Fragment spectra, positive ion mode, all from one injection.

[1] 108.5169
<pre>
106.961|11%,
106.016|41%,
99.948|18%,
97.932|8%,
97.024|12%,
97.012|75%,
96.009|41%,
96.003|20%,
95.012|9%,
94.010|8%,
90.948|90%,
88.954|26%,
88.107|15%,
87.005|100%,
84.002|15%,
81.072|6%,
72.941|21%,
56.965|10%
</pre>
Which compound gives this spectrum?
No annotation. Eluted at 7.2 min.

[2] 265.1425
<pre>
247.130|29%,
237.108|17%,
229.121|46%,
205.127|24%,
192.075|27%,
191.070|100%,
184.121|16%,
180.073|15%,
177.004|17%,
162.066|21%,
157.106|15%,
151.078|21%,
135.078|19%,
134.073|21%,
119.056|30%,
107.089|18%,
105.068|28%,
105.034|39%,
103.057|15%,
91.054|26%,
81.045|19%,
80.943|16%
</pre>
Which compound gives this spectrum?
C15H21O4+; most likely C15H20O4 as [M+H]+. No structure assigned. Some main peaks are unassigned, so the spectrum may be mixed. Eluted at 7.5 min.

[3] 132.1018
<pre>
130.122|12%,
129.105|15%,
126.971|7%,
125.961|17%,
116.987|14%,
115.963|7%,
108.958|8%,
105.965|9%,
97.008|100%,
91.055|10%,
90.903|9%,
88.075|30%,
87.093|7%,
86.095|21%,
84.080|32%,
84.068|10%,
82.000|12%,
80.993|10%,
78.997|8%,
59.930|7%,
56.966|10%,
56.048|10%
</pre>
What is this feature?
Composition C6H14NO2+; not identified further. Some main peaks are unassigned, so the spectrum may be mixed. Eluted at 7.9 min.

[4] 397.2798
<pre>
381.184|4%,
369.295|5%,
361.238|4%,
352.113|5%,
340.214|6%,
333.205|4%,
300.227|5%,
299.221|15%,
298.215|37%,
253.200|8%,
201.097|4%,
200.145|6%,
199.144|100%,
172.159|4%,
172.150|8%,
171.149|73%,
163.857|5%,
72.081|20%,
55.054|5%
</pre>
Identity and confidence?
Ion formula probably C20H37N4O4+. Estimated probability 0.78. Eluted at 8.1 min.
Fragment ions: 55.054 C4H7+; 72.081 C4H10N+; 171.149 C9H19N2O+; 199.144 C10H19N2O2+ (C10H18N2O2 lost); 201.097 C7H13N4O3+ (C13H24O lost)

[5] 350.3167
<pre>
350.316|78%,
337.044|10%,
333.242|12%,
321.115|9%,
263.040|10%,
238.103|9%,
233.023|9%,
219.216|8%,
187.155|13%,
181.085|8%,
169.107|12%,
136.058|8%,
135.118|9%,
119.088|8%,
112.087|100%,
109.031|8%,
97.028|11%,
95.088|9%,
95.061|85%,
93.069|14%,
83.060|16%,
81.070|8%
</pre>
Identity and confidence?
C21H40N3O+; most likely C21H39N3O as [M+H]+. No structure assigned. Likely class: Fatty Acyls. Estimated probability 0.87. Eluted at 8.9 min.
Chance of each structure for C21H39N3O [M+H]+: 0.09 histamine-C16:0, CCCCCCCCCCCCCCCC(=O)NCCc1ncc[nH]1; 0.05 C16 0 N-Acyl Histamine, CCCCCCCCCCCCCCCC(=O)NCCc1cnc[nH]1 (in silico); 0.86 something else
Fragment ions: 81.070 C6H9+; 83.060 C4H7N2+; 93.069 C7H9+; 95.061 C5H7N2+; 97.028 C3H3N3O+•; 112.087 C5H10N3+; 135.118 C10H15+; 350.316 C21H40N3O+ (precursor)

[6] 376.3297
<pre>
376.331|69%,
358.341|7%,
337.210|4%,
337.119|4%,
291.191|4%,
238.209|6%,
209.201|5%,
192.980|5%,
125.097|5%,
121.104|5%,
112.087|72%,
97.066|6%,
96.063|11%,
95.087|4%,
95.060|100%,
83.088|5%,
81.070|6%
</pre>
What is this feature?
Tentatively histamine-C18:1, CCCCCCCCC=CCCCCCCCC(=O)NCCc1ncc[nH]1 or a related isomer (C23H41N3O, [M+H]+). This scan alone may not settle the call. Estimated probability 0.54. Eluted at 9.0 min.
Fragment ions: 81.070 C6H9+; 95.060 C5H7N2+; 112.087 C5H10N3+; 125.097 C8H13O+; 209.201 C13H25N2+ (C10H17NO lost); 376.331 C23H42N3O+ (precursor)

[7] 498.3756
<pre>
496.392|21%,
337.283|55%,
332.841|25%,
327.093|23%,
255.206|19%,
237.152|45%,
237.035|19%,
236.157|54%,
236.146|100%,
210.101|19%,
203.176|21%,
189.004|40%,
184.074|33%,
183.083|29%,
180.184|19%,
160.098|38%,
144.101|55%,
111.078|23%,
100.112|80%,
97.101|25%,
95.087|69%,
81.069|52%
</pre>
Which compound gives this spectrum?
Small ions: 100.112 C6H14N+, 97.101 C7H13+, 81.069 C6H9+. Eluted at 9.2 min.

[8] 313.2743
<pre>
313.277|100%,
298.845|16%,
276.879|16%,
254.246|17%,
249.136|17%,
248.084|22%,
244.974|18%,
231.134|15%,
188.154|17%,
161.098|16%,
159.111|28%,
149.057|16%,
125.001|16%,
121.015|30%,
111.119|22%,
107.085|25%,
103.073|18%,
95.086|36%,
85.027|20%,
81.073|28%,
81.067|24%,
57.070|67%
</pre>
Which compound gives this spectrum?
Small ions: 107.085 C8H11+, 95.086 C7H11+, 57.070 C4H9+. Eluted at 9.3 min.

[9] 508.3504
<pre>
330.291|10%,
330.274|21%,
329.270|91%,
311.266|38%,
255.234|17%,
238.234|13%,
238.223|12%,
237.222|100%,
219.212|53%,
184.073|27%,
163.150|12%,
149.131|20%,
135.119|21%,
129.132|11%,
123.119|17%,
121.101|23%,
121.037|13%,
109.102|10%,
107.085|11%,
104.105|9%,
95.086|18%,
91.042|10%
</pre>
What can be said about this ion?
Small ions: 121.101 C9H13+, 109.102 C8H13+, 107.085 C8H11+, 95.086 C7H11+. Eluted at 9.5 min.

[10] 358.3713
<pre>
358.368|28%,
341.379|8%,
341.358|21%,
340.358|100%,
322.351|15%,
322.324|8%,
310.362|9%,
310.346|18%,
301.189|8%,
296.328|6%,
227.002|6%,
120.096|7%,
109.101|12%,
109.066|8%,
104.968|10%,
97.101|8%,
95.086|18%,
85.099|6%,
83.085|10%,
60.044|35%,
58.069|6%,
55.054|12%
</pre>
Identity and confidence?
Neutral losses: 2 H2O to 322.351. Small ions: 109.101 C8H13+, 97.101 C7H13+, 95.086 C7H11+, 83.085 C6H11+, 60.044 C2H6NO+, 55.054 C4H7+. Eluted at 9.5 min.

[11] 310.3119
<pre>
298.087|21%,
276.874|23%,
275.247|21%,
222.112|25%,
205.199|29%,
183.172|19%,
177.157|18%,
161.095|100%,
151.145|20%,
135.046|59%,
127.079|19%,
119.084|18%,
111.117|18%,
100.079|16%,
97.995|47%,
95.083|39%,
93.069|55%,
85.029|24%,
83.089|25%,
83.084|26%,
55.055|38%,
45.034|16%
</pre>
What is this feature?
Small ions: 111.117 C8H15+, 85.029 C4H5O2+, 55.055 C4H7+, 45.034 C2H5O+. Eluted at 10.1 min.

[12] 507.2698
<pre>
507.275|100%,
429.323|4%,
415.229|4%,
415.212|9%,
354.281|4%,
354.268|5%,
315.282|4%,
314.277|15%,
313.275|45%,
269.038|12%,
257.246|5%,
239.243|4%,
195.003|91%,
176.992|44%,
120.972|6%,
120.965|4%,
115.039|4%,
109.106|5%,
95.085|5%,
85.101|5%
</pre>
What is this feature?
Small ions: 95.085 C7H11+, 85.101 C6H13+. Eluted at 10.9 min.

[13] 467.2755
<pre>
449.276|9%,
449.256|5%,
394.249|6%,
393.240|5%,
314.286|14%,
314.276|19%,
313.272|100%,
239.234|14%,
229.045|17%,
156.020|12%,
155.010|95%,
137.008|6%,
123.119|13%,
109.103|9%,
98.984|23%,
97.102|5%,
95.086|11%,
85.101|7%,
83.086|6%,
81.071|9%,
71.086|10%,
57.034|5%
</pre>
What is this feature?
Ion formula probably C22H44O8P+. Estimated probability 0.68. Eluted at 10.9 min.
Fragment ions: 57.034 C3H5O+; 71.086 C5H11+; 83.086 C6H11+; 85.101 C6H13+; 95.086 C7H11+; 97.102 C7H13+; 98.984 H4O4P+; 155.010 C3H8O5P+; 313.272 C19H37O3+ (C3H7O5P lost); 393.240 C19H38O6P+ (C3H6O2 lost)

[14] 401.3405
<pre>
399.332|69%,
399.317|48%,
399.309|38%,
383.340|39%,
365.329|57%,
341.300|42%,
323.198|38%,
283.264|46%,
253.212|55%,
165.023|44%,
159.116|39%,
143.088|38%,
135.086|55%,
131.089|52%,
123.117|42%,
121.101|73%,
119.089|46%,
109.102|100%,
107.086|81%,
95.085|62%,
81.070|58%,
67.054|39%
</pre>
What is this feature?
Composition C27H45O2+; not identified further. Eluted at 11.3 min.

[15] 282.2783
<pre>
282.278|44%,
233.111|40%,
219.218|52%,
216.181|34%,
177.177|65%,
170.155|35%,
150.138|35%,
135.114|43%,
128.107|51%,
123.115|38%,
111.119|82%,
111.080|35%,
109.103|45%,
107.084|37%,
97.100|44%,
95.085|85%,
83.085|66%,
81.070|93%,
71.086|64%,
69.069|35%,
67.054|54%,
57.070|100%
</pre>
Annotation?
Small ions: 170.155 C10H20NO+, 95.085 C7H11+, 83.085 C6H11+, 81.070 C6H9+, 71.086 C5H11+, 69.069 C5H9+, 67.054 C5H7+, 57.070 C4H9+. Ranked ion formulas (unconfirmed): C18H36NO+ (score 0.42, explains 53%). Eluted at 11.3 min.

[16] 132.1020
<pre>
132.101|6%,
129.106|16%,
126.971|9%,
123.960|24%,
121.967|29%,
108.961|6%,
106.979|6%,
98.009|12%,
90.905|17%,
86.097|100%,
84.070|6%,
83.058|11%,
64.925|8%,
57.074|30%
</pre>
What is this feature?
Ion formula probably C6H14NO2+. Eluted at 12.8 min.

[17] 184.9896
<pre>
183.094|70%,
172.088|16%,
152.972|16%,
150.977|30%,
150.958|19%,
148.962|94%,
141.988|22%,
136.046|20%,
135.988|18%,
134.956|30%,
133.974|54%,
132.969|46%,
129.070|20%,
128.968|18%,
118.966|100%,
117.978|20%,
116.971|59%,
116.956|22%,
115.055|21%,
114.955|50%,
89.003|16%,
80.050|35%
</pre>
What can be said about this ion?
Reads as inorganic or metal-containing ion. Estimated probability 0.65. Eluted at 14.3 min.

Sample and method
Source: Dictyotales
MS platform: UHPLC-ESI-MS qTof
Preparation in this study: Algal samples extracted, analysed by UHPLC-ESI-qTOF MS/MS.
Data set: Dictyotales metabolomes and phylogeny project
